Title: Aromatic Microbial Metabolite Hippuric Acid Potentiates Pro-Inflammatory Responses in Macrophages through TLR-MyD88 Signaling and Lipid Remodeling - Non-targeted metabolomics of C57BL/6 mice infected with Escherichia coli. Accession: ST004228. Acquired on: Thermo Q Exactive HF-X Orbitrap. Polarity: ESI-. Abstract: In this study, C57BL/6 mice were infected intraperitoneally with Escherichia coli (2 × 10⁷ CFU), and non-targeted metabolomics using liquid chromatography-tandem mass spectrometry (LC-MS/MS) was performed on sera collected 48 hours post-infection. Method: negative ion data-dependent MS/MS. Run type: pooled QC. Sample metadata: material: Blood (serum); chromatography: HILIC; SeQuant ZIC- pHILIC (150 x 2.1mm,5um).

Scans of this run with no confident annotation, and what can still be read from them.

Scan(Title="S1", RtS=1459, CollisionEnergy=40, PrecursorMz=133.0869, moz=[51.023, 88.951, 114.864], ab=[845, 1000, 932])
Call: Tentative composition C6H13O3-.

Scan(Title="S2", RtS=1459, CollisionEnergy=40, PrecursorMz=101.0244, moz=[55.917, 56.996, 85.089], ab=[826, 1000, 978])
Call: Tentative composition C4H5O3-. The spectrum may be mixed.

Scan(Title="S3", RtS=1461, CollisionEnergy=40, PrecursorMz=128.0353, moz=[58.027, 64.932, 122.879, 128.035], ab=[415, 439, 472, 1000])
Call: Tentative composition C5H6NO3-. Some main peaks are unassigned, so the spectrum may be mixed.

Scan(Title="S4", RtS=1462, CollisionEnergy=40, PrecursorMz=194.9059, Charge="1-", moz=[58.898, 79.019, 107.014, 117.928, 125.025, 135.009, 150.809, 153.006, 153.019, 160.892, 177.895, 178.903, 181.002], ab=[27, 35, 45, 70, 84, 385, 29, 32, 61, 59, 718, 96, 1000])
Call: Formula: undetermined. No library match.

Scan(Title="S5", RtS=1463, CollisionEnergy=40, PrecursorMz=185.1547, moz=[56.966, 70.060, 76.992, 95.051, 97.066, 99.081, 141.092, 141.128, 185.155], ab=[22, 28, 22, 31, 34, 26, 81, 28, 1000], ann=["", "", "", "C6H7O- loss of C5H14O", "C6H9O- loss of C5H12O", "C6H11O- loss of C5H10O", "C8H13O2- loss of C3H8", "C9H17O- loss of C2H4O", "C11H21O2- (precursor)"])
Call: A weak lead: FA 11:0, C11H22O2, [M-H]-. Estimated probability 0.53.

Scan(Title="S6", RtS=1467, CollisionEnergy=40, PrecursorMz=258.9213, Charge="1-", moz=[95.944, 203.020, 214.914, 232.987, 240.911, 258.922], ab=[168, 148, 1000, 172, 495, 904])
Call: Reads as inorganic or metal-containing ion. Estimated probability 0.65.

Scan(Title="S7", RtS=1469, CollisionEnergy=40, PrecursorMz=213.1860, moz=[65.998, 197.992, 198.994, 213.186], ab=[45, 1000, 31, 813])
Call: Tentative composition C13H25O2-. This scan alone may not settle the call. The spectrum may be mixed.

Scan(Title="S8", RtS=1471, CollisionEnergy=40, PrecursorMz=311.1688, Charge="1-", moz=[74.950, 183.012, 184.020, 239.075, 306.684, 311.169], ab=[16, 416, 46, 21, 18, 1000], ann=["", "C8H7O3S-", "C8H8O3S-•", "C12H15O3S- loss of C5H12", "", "C17H27O3S- (precursor)"])
Call: [M-H]- of C17H28O3S; probably C11-LAS, CCCCCCC(CCCC)c1ccc(S(=O)(=O)O)cc1 or a near isomer. Class: Benzene and substituted derivatives. Estimated probability 0.82.
Ranked candidates for C17H28O3S [M-H]-: 4-undecan-3-ylbenzenesulfonic acid, CCCCCCCCC(CC)c1ccc(S(=O)(=O)O)cc1 (28%) | C11-LAS, CCCCCCC(CCCC)c1ccc(S(=O)(=O)O)cc1 (12%) | 4-undecylbenzenesulfonic acid, CCCCCCCCCCCc1ccc(S(=O)(=O)O)cc1 (9%) | 4-undecan-2-ylbenzenesulfonic acid, CCCCCCCCCC(C)c1ccc(S(=O)(=O)O)cc1 (6%) | none of these (45%)

Scan(Title="S9", RtS=1472, CollisionEnergy=40, PrecursorMz=265.1480, Charge="1-", moz=[74.957, 96.960, 178.051, 179.055, 265.147], ab=[27, 1000, 25, 43, 870], ann=["", "HO4S-", "", "", "C12H25O4S- (precursor)"])
Call: C12H25O4S-; most likely C12H26O4S as [M-H]-. No structure assigned. Class: Organic sulfuric acids and derivatives. Estimated probability 0.84.
Ranked candidates for C12H26O4S [M-H]-: Dodecyl sulfate, CCCCCCCCCCCCOS(=O)(=O)O (30%) | none of these (70%)

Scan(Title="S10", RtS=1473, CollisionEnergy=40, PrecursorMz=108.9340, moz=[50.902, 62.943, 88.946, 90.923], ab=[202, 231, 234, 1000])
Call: Reads as inorganic or metal-containing ion. Estimated probability 0.65.

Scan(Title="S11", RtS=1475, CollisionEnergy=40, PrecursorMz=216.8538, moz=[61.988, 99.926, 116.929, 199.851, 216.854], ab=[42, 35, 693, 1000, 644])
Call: Reads as inorganic or metal-containing ion. Estimated probability 0.80.

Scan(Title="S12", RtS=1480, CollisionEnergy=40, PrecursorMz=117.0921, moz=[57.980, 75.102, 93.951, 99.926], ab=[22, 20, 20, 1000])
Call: Tentative composition C6H13O2-. The spectrum may be mixed.

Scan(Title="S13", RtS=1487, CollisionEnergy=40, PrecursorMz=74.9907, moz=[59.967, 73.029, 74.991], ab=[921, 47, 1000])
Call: C2H3OS-; most likely C2H4OS as [M-H]-. No structure assigned. Estimated probability 0.88. The spectrum may be mixed.
Ranked candidates for C2H4OS [M-H]-: Thioacetic acid, CC(=O)S (49%) | none of these (51%)

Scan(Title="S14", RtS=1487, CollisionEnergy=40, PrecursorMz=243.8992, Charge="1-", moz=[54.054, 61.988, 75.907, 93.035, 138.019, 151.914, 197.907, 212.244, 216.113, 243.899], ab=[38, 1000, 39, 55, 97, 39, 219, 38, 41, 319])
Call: Formula: undetermined. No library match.

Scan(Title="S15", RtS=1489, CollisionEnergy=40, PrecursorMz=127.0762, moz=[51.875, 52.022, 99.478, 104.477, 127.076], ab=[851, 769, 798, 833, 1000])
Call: Tentative composition C7H11O2-. Possibly formed in the source. The spectrum may be mixed.

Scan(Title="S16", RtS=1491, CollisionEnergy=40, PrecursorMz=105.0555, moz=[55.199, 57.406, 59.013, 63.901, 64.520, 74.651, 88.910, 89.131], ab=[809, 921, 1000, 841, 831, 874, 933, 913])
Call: Tentative composition C4H9O3-. Some main peaks are unassigned, so the spectrum may be mixed.

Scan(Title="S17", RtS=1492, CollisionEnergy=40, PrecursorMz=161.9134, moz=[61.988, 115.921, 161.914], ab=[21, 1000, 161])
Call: Reads as inorganic or metal-containing ion. Estimated probability 0.80.

Scan(Title="S18", RtS=1492, CollisionEnergy=40, PrecursorMz=325.1841, Charge="1-", moz=[62.071, 119.049, 170.005, 183.012, 184.020, 197.028, 212.108, 325.185], ab=[17, 17, 23, 390, 35, 73, 18, 1000], ann=["", "", "", "C8H7O3S-", "", "C9H9O3S-", "", "C18H29O3S- (precursor)"])
Call: Tentatively 4-dodecan-6-ylbenzenesulfonic acid, CCCCCCC(CCCCC)c1ccc(S(=O)(=O)O)cc1 or a related isomer (C18H30O3S, [M-H]-). Class: Benzene and substituted derivatives. Estimated probability 0.52.
Ranked candidates for C18H30O3S [M-H]-: 4-dodecan-3-ylbenzenesulfonic acid, CCCCCCCCCC(CC)c1ccc(S(=O)(=O)O)cc1 (30%) | 4-dodecan-2-ylbenzenesulfonic acid, CCCCCCCCCCC(C)c1ccc(S(=O)(=O)O)cc1 (9%) | 4-dodecan-6-ylbenzenesulfonic acid, CCCCCCC(CCCCC)c1ccc(S(=O)(=O)O)cc1 (3%) | 4-(4,6,8-trimethylnonan-3-yl)benzenesulfonic acid, CCC(c1ccc(S(=O)(=O)O)cc1)C(C)CC(C)CC(C)C (3%) | none of these (55%)

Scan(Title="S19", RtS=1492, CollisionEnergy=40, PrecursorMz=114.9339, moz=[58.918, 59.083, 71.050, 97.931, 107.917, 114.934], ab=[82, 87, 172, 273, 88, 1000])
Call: Reads as inorganic or metal-containing ion. Estimated probability 0.65. The spectrum may be mixed.

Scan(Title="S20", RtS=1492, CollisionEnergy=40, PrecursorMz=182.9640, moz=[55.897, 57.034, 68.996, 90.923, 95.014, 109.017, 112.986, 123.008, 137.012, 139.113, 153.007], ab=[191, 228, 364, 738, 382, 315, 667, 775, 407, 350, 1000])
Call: Formula: undetermined. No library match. The spectrum may be mixed.

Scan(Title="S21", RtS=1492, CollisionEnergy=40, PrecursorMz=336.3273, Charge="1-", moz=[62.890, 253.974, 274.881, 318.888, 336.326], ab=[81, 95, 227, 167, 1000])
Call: Tentative composition C22H42NO-.

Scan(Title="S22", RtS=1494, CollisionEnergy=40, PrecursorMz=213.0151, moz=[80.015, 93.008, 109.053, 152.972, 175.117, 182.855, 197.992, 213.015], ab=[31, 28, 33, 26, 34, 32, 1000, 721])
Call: C7H5N2O6-; most likely C7H6N2O6 as [M-H]-. No structure assigned. Estimated probability 0.86.

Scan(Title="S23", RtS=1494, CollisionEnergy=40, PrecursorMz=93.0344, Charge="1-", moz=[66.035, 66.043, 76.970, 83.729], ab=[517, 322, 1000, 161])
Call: Tentative composition C6H5O-. Some main peaks are unassigned, so the spectrum may be mixed.

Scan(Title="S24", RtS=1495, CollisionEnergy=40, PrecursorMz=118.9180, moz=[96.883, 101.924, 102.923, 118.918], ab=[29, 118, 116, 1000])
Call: Reads as inorganic or metal-containing ion. This scan alone may not settle the call. Estimated probability 0.78.

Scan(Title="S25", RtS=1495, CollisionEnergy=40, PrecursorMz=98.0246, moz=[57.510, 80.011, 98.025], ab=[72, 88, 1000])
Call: Ion formula C4H4NO2-; adduct and structure open. Possibly formed in the source.

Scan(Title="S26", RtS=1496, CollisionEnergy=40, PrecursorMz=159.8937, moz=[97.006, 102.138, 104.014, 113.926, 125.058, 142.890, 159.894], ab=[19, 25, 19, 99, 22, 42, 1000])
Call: Reads as inorganic or metal-containing ion. This scan alone may not settle the call. Estimated probability 0.78.

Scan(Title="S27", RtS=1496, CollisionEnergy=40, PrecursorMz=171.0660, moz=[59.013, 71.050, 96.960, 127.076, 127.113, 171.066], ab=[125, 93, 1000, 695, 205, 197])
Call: Ion formula C8H11O4-; adduct and structure open. The spectrum may be mixed.

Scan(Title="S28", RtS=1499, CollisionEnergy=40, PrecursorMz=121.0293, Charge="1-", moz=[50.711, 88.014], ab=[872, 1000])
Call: Tentative composition C7H5O2-. Possibly formed in the source. Some main peaks are unassigned, so the spectrum may be mixed.

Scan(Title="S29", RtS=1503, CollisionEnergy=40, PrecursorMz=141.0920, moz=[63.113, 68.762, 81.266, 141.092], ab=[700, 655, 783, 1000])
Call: Ion formula C8H13O2-; adduct and structure open. Possibly formed in the source. The spectrum may be mixed.
